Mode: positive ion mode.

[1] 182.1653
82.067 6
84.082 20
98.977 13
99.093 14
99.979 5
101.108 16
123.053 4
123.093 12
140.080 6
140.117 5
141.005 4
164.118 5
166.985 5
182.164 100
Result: Precursor loses C3H9N to 123.093. Ion C10H20N3+, likely [M+H]+ of C10H19N3; structure open. This scan alone may not settle the call. It comes off at 0.1 min.

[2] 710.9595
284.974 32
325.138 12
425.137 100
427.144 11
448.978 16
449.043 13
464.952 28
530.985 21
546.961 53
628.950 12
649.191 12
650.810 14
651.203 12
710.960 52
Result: Likely salt cluster ion: C14H24O18PNa7K+. This scan alone may not settle the call. It comes off at 0.4 min.

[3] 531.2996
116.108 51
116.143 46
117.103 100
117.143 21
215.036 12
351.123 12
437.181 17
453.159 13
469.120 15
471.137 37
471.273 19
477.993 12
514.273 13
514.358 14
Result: Precursor loses NH3 to 514.273. Low-mass fragments fit 117.103 C5H13N2O+, 116.143 C7H18N+, 116.108 C6H14NO+. Formula candidates: C36H39N2O2+ 0.41; C24H43N4O9+ 0.15. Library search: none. It comes off at 0.7 min.

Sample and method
Organism: Homo sapiens
Material: plasma
Clinical group: healthy control
Method: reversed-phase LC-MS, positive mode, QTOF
Treatment: rest
Study: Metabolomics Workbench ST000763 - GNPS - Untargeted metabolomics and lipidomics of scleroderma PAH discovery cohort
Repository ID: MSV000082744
